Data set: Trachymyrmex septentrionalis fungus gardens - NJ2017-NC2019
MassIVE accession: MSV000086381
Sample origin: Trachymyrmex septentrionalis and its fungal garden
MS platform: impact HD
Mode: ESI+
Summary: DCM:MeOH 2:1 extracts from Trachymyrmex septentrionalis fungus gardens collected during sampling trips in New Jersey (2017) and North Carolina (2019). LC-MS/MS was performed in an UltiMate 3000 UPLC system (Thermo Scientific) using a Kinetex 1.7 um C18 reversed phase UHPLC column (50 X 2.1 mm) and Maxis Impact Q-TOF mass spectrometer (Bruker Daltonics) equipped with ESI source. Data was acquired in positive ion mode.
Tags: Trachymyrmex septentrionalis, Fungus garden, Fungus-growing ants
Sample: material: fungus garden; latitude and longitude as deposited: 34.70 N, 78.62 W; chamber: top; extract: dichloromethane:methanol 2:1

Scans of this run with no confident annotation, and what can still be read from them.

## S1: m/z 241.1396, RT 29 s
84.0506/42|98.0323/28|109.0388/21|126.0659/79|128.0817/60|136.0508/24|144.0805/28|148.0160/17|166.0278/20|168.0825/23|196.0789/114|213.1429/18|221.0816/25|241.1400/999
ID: Fragments with one fitting formula: 128.0817 C5H10N3O+, 126.0659 C5H8N3O+.

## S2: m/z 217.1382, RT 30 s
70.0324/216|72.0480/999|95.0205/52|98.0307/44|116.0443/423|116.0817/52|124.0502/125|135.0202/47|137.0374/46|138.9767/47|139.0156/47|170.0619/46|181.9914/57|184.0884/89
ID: Not annotated.

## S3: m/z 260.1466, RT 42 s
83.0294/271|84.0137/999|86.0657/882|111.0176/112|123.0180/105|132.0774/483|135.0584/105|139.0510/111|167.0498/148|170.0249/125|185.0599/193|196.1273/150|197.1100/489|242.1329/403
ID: Not annotated.

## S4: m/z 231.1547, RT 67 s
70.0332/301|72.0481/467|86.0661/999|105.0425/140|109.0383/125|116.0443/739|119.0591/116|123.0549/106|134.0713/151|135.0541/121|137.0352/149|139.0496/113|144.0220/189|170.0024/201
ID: No annotation.

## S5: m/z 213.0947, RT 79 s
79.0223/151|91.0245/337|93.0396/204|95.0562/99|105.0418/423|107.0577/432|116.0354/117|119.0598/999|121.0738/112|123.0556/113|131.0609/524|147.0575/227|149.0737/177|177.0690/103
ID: No confident match or formula.

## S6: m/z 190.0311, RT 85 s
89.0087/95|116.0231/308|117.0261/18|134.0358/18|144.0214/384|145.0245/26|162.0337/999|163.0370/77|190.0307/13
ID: Reads as calcium adduct ion (CaC6H13NOCl+). Estimated probability 0.62.

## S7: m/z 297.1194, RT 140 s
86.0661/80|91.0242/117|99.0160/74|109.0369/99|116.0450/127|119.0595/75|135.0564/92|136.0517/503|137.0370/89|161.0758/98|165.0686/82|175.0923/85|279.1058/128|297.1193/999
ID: Unassigned.

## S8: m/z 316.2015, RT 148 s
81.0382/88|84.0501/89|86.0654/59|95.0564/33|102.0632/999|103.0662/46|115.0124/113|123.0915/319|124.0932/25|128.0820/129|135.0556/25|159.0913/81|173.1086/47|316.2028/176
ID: Fragments with one fitting formula: 159.0913 C10H11N2+, 128.0820 C5H10N3O+, 123.0915 C7H11N2+.

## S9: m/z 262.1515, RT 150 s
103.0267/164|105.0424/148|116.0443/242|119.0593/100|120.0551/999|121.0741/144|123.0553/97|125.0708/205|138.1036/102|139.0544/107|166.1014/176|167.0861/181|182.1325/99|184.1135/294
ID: Fragments with one fitting formula: 125.0708 C6H9N2O+, 123.0553 C6H7N2O+.

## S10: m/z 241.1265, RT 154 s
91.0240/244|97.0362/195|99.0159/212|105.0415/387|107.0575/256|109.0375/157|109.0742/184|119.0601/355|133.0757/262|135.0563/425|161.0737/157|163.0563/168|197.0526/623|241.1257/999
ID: No confident match or formula.

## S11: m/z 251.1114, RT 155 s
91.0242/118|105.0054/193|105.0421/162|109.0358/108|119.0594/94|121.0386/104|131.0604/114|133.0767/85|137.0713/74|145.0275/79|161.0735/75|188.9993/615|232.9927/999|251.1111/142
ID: Fragments with one fitting formula: 137.0713 C7H9N2O+.

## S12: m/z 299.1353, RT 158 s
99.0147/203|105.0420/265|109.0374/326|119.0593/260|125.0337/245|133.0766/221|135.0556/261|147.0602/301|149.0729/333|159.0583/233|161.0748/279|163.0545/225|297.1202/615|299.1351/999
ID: Not annotated.

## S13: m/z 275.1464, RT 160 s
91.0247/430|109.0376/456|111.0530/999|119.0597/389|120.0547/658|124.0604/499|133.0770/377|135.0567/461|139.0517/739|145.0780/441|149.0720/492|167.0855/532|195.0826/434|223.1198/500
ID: Unknown.

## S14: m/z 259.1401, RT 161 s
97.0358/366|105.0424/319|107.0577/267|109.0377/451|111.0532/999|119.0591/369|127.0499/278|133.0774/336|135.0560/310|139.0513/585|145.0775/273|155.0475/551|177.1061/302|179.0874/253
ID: Fragments with one fitting formula: 127.0499 C5H7N2O2+.

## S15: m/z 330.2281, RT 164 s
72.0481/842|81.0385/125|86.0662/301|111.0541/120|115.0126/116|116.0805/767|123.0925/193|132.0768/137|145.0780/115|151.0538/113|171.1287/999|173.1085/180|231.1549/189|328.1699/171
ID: Unassigned.

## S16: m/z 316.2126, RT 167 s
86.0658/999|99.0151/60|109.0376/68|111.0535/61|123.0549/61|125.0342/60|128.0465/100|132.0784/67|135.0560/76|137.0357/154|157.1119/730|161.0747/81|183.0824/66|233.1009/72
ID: Fragments with one fitting formula: 123.0549 C6H7N2O+.

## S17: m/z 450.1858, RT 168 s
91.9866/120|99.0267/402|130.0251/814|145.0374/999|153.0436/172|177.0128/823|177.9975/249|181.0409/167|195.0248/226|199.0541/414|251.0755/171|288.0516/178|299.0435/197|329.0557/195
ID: Not annotated.

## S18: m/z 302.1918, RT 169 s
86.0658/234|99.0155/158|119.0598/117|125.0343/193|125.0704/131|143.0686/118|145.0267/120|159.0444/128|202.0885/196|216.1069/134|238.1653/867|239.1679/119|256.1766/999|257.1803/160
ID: No annotation.

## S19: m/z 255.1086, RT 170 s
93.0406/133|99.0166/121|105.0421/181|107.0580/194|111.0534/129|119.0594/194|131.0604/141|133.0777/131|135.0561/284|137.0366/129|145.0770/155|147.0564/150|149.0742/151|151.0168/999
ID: Unassigned.

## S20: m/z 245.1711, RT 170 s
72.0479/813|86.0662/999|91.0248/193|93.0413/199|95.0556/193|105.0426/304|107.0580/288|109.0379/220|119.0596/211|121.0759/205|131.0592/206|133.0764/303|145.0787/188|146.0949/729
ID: Unassigned.

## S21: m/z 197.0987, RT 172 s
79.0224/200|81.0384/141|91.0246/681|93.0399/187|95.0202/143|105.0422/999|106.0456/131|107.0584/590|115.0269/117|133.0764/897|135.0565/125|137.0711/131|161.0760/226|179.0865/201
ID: No annotation.

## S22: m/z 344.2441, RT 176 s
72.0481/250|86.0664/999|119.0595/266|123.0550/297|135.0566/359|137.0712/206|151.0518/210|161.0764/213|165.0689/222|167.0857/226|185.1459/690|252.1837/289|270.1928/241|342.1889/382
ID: Fragments with one fitting formula: 137.0712 C7H9N2O+, 123.0550 C6H7N2O+.

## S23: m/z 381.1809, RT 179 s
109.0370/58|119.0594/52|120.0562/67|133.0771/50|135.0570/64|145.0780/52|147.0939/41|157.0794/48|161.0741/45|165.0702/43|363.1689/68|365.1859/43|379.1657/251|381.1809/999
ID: Likely formula C22H24N2O4 ([M+H]+, ion C22H25N2O4+).

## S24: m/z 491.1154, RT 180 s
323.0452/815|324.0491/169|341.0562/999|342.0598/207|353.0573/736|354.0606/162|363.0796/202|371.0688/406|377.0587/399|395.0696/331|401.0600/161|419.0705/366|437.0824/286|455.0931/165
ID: Neutral losses: 2 H2O to 455.0931, 3 H2O to 437.0824.

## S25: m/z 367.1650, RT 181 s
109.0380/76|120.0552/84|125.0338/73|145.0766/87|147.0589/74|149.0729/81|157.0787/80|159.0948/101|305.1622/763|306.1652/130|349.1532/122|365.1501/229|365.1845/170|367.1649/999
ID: Ion formula probably C21H23N2O4+. A better scan would help confirm this.

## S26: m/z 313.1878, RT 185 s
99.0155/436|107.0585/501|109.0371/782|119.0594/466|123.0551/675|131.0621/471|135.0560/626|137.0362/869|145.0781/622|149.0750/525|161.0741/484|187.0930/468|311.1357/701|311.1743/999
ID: Fragments with one fitting formula: 123.0551 C6H7N2O+.

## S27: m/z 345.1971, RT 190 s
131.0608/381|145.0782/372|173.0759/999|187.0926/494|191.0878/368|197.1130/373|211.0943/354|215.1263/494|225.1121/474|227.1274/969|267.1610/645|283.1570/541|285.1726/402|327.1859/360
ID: Neutral losses: H2O to 327.1859.

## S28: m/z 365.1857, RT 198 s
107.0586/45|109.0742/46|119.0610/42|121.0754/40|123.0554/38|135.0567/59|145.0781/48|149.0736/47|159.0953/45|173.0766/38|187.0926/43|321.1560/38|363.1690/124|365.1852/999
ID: Ion formula probably C22H25N2O3+. A better scan would help confirm this.

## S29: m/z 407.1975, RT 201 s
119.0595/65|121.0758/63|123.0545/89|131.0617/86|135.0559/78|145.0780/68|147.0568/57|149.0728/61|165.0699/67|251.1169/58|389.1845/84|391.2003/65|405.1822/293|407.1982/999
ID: Ion formula probably C24H27N2O4+. This ion alone may not settle the call.
